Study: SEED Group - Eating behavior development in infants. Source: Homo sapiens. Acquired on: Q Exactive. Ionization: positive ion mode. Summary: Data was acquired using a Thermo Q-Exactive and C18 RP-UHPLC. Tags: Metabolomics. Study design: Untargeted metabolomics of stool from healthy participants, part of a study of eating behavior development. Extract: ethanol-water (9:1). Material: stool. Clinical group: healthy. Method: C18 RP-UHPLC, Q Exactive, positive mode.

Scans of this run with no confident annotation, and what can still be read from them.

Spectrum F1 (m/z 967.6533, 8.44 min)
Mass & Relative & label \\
67.0546 & 0.22 & C5H7+ \\
79.0544 & 0.22 & C6H7+ \\
81.0700 & 0.26 & C6H9+ \\
87.0442 & 0.37 & C4H7O2+ \\
89.0597 & 1.00 & C4H9O2+ \\
91.0542 & 0.21 & C7H7+ \\
93.0699 & 0.21 & C7H9+ \\
95.0856 & 0.15 & C7H11+ \\
105.0700 & 0.09 & C8H9+ \\
107.0852 & 0.09 & C8H11+ \\
117.0696 & 0.13 & C9H9+ \\
119.0858 & 0.09 & C9H11+ \\
131.0855 & 0.09 & C10H11+ \\
133.0858 & 0.44 &  \\
Which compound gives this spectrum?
Likely formula C48H96O17 ([M+Na]+, ion C48H96NaO17+). This ion alone may not settle the call. Confidence 0.74.

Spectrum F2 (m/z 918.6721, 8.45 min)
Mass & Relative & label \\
87.0441 & 0.05 & C4H7O2+ \\
89.0597 & 0.29 & C4H9O2+ \\
133.0859 & 0.16 &  \\
311.2938 & 1.00 & C20H39O2+ \\
312.2971 & 0.07 &  \\
Which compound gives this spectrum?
[M+NH4]+ of C46H92O16; probably CCCCCCCCCCCCCCCCCC(=O)OCCOCCOCCOCCOCCOCCOCCOCCOCCOCCOCCOCCOCCOCCO or a near isomer. Confidence 0.70.
Candidates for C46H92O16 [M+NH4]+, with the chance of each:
CCCCCCCCCCCCCCCCCC(=O)OCCOCCOCCOCCOCCOCCOCCOCCOCCOCCOCCOCCOCCOCCO, p=0.70
other, p=0.30

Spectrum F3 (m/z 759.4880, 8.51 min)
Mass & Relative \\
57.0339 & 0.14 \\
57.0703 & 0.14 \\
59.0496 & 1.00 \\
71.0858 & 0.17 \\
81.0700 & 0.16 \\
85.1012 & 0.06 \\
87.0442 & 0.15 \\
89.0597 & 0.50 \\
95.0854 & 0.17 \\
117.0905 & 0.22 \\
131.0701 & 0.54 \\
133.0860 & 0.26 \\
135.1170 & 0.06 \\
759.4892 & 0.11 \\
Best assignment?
Candidate ion formulas, none certain: C40H71O13+ (97% of fragment height). The first would be C40H70O13 as [M+H]+. If C40H71O13+: assigned ions: 135.1170 C10H15+, 131.0701 C6H11O3+, 117.0905 C6H13O2+, 95.0854 C7H11+, 89.0597 C4H9O2+, 87.0442 C4H7O2+, 85.1012 C6H13+, 81.0700 C6H9+, 71.0858 C5H11+, 59.0496 C3H7O+, 57.0703 C4H9+, 57.0339 C3H5O+.

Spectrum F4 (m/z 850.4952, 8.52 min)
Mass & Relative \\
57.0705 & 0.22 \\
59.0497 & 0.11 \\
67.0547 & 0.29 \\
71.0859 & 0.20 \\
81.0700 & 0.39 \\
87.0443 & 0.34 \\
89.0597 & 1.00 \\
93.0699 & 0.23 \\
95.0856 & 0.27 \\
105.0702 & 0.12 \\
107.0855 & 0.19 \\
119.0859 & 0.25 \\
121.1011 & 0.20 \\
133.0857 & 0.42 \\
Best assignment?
Small ions: 119.0859 C9H11+, 107.0855 C8H11+, 105.0702 C8H9+, 95.0856 C7H11+, 93.0699 C7H9+, 89.0597 C4H9O2+, 87.0443 C4H7O2+, 81.0700 C6H9+, 71.0859 C5H11+, 67.0547 C5H7+, 59.0497 C3H7O+, 57.0705 C4H9+.

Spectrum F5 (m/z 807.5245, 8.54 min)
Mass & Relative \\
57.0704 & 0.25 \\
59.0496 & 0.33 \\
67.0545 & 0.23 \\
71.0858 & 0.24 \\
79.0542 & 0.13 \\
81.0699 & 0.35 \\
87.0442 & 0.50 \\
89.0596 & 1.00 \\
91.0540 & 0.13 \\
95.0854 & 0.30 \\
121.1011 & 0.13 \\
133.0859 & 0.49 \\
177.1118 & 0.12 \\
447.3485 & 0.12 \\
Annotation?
Small ions: 95.0854 C7H11+, 91.0540 C7H7+, 89.0596 C4H9O2+, 87.0442 C4H7O2+, 81.0699 C6H9+, 79.0542 C6H7+, 71.0858 C5H11+, 67.0545 C5H7+, 59.0496 C3H7O+, 57.0704 C4H9+.

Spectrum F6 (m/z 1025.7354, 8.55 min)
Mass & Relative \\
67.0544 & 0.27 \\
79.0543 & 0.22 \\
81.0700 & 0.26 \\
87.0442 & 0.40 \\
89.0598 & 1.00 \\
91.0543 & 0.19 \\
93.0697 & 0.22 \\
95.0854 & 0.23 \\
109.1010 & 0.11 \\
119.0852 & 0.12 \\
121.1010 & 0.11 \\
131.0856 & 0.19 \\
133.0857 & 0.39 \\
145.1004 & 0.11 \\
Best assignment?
Small ions: 145.1004 C11H13+, 131.0856 C10H11+, 119.0852 C9H11+, 109.1010 C8H13+, 95.0854 C7H11+, 93.0697 C7H9+, 91.0543 C7H7+, 89.0598 C4H9O2+, 87.0442 C4H7O2+, 81.0700 C6H9+, 79.0543 C6H7+, 67.0544 C5H7+.

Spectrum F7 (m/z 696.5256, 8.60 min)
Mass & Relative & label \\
57.0703 & 0.05 & C4H9+ \\
171.1379 & 1.00 & C10H19O2+ \\
199.1691 & 0.35 & C12H23O2+ \\
227.2005 & 0.91 & C14H27O2+ \\
228.2038 & 0.06 &  \\
What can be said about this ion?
Tentatively CCCCCCCCCCCC(=O)OCCOCCOCCOCCOCCOCCOCCOCCOC(=O)CCCCCCC or a related isomer (C36H70O11, [M+NH4]+). Confidence 0.59.
Candidates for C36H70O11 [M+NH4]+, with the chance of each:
CCCCCCCCCCCC(=O)OCCOCCOCCOCCOCCOCCOCCOCCOC(=O)CCCCCCC, p=0.59
CCCCCCCCCCCC(=O)OCCOCCOCCOCCOCCOCCOCCOCCOC(=O)C(CC)CCCC, p=0.13
other, p=0.28

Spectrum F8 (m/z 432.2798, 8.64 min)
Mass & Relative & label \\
87.0443 & 0.07 & C4H7O2+ \\
89.0597 & 1.00 & C4H9O2+ \\
90.9767 & 0.09 &  \\
133.0858 & 0.66 &  \\
151.0759 & 0.04 & C9H11O2+ \\
158.9641 & 0.04 &  \\
177.1123 & 0.16 & C8H17O4+ \\
415.2531 & 0.10 & C18H39O10+ loss of NH3 \\
Annotation?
[M+NH4]+ of C18H38O10, probably Nonaethylene glycol, OCCOCCOCCOCCOCCOCCOCCOCCOCCO. Confidence 0.86.
Candidates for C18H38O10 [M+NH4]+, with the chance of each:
Nonaethylene glycol, OCCOCCOCCOCCOCCOCCOCCOCCOCCO, p=0.86
other, p=0.14

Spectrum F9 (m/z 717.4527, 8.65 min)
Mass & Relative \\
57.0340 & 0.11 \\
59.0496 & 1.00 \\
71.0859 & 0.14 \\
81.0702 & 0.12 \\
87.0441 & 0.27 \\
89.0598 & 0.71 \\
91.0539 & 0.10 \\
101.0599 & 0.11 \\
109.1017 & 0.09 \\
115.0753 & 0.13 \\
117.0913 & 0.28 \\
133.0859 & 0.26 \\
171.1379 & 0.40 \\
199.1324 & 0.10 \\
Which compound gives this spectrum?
Candidate ion formulas, none certain: C36H65N2O12+ (97% of fragment height). Small ions: 117.0913 C6H13O2+, 109.1017 C8H13+, 101.0599 C5H9O2+, 91.0539 C7H7+, 89.0598 C4H9O2+, 87.0441 C4H7O2+, 81.0702 C6H9+, 71.0859 C5H11+, 59.0496 C3H7O+, 57.0340 C3H5O+.

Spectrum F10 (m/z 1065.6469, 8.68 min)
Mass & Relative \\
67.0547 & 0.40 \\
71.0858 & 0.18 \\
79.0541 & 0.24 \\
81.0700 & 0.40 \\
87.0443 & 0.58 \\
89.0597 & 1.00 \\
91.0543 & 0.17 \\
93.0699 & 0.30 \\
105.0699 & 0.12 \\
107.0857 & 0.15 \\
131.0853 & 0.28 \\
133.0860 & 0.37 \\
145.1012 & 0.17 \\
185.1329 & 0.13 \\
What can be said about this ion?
Small ions: 145.1012 C11H13+, 131.0853 C10H11+, 107.0857 C8H11+, 105.0699 C8H9+, 93.0699 C7H9+, 91.0543 C7H7+, 89.0597 C4H9O2+, 87.0443 C4H7O2+, 81.0700 C6H9+, 79.0541 C6H7+, 71.0858 C5H11+, 67.0547 C5H7+.

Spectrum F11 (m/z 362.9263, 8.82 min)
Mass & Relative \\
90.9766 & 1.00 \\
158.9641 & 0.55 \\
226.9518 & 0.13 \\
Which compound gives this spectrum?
Reads as salt cluster ion (C5H5O10Na6+). Confidence 0.94.

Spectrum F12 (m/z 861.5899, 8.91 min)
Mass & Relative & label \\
57.0703 & 0.05 & C4H9+ \\
59.0495 & 0.18 & C3H7O+ \\
81.0701 & 0.05 & C6H9+ \\
87.0441 & 0.10 & C4H7O2+ \\
89.0596 & 0.19 & C4H9O2+ \\
93.0694 & 0.04 & C7H9+ \\
95.0859 & 0.04 & C7H11+ \\
107.0855 & 0.03 & C8H11+ \\
131.0854 & 0.04 & C10H11+ \\
133.0857 & 0.11 &  \\
227.2004 & 0.06 & C14H27O2+ \\
228.2052 & 0.03 &  \\
229.2072 & 0.04 &  \\
861.5929 & 1.00 & C44H86NaO14+ (precursor) \\
Best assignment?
Best ion formula, uncertain: C44H86NaO14+. This scan alone may not settle the call. Confidence 0.72.
Candidates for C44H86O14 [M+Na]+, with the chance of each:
CCCCCCCCCCCC(=O)OCCOCCOCCOCCOCCOCCOCCOCCOCCOCCOCCOC(=O)CCCCCCCCC, p=0.24
other, p=0.76

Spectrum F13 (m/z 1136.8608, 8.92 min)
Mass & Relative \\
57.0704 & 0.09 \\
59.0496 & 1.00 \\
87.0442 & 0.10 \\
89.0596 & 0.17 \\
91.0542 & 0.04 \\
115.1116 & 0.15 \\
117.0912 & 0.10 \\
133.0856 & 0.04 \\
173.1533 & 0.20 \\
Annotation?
Small ions: 117.0912 C6H13O2+, 89.0596 C4H9O2+, 87.0442 C4H7O2+, 59.0496 C3H7O+, 57.0704 C4H9+.

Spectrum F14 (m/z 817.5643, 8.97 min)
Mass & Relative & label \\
57.0340 & 0.10 & C3H5O+ \\
59.0496 & 0.59 & C3H7O+ \\
67.0546 & 0.06 & C5H7+ \\
69.0702 & 0.07 & C5H9+ \\
71.0858 & 0.08 & C5H11+ \\
81.0702 & 0.08 & C6H9+ \\
87.0441 & 0.12 & C4H7O2+ \\
89.0596 & 0.38 & C4H9O2+ \\
115.0754 & 0.09 & C6H11O2+ \\
117.0908 & 0.12 & C6H13O2+ \\
131.0699 & 0.09 & C6H11O3+ \\
133.0856 & 0.22 &  \\
766.6564 & 0.06 &  \\
817.5635 & 1.00 & C42H82NaO13+ (precursor) \\
What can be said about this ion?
Tentatively CCCCCCCCCCCC(=O)OCCOCCOCCOCCOCCOCCOCCOCCOCCOCCOC(=O)CCCCCCCCC or a related isomer (C42H82O13, [M+Na]+). This scan alone may not settle the call. Confidence 0.59.
Candidates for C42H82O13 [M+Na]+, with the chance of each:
CCCCCCCCCCCC(=O)OCCOCCOCCOCCOCCOCCOCCOCCOCCOCCOC(=O)CCCCCCCCC, p=0.59
other, p=0.41

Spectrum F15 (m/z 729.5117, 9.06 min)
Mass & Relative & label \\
59.0495 & 0.21 & C3H7O+ \\
73.0650 & 0.05 & C4H9O+ \\
86.9353 & 0.03 &  \\
89.0596 & 0.07 &  \\
133.0855 & 0.06 &  \\
165.8793 & 0.03 &  \\
178.8008 & 0.03 &  \\
187.0721 & 0.03 &  \\
252.8750 & 0.05 &  \\
341.8338 & 0.03 &  \\
637.8203 & 0.03 &  \\
729.5128 & 1.00 & C38H74NaO11+ (precursor) \\
What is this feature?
Likely formula C38H74O11 ([M+Na]+, ion C38H74NaO11+). This ion alone may not settle the call. Confidence 0.87.

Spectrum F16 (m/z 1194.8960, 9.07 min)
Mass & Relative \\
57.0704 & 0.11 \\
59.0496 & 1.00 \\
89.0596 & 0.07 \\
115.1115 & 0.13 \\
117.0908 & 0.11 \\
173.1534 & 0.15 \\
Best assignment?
Small ions: 89.0596 C4H9O2+, 59.0496 C3H7O+, 57.0704 C4H9+.

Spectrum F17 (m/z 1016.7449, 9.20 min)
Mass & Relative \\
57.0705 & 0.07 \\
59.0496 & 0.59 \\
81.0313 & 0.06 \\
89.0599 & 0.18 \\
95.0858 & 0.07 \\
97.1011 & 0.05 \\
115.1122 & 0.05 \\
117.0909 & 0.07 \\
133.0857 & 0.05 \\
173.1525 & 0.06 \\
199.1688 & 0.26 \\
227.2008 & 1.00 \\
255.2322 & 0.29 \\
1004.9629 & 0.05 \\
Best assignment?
Small ions: 97.1011 C7H13+, 95.0858 C7H11+, 89.0599 C4H9O2+, 59.0496 C3H7O+, 57.0705 C4H9+.

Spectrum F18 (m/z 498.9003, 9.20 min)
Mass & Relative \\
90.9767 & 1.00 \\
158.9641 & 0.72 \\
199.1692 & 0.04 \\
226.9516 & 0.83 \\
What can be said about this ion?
Reads as salt cluster ion (C7H3O10F6Na6+). Confidence 0.96.

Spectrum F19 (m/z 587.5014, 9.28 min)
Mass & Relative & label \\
59.0496 & 1.00 & C3H7O+ \\
117.0912 & 0.14 & C6H13O2+ \\
172.8578 & 0.06 &  \\
181.1788 & 0.06 &  \\
305.7664 & 0.07 &  \\
587.5014 & 0.64 & C36H68NaO4+ (precursor) \\
Which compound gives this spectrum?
Likely formula C36H68O4 ([M+Na]+, ion C36H68NaO4+). This ion alone may not settle the call. Confidence 0.89.

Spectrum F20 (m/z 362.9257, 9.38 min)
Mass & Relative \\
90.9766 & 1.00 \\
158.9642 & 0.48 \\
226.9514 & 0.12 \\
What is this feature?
Reads as salt cluster ion (C5H5O10Na6+). Confidence 0.94.

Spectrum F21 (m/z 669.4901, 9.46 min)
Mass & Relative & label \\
59.0495 & 0.20 & C3H7O+ \\
87.9962 & 0.02 &  \\
299.2258 & 0.02 &  \\
611.8569 & 0.02 &  \\
669.4913 & 1.00 & C36H70NaO9+ (precursor) \\
Identity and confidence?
Tentatively CCCCCCCCCCCCCCCC(=O)OCCOCCOCCOCCOCCOCCOC(=O)CCCCCCC or a related isomer (C36H70O9, [M+Na]+). This ion alone may not settle the call. Confidence 0.51.

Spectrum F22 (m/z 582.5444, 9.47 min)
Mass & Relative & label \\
57.0703 & 0.19 & C4H9+ \\
69.0701 & 0.22 & C5H9+ \\
71.0858 & 0.24 & C5H11+ \\
81.0700 & 0.27 & C6H9+ \\
83.0856 & 0.27 & C6H11+ \\
85.1012 & 0.20 & C6H13+ \\
95.0855 & 0.29 & C7H11+ \\
97.1011 & 0.22 & C7H13+ \\
109.1012 & 0.17 & C8H13+ \\
121.1011 & 0.21 &  \\
135.1168 & 0.32 & C10H15+ \\
247.2416 & 0.39 & C18H31+ \\
265.2522 & 1.00 & C18H33O+ \\
283.2622 & 0.41 & C18H35O2+ \\
Annotation?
Tentatively 7-[(Z)-icos-11-enoyl]oxyhexadecanoic acid, CCCCCCCCC=CCCCCCCCCCC(=O)OC(CCCCCCCCC)CCCCCC(=O)O or a related isomer (C36H68O4, [M+NH4]+). Confidence 0.51.
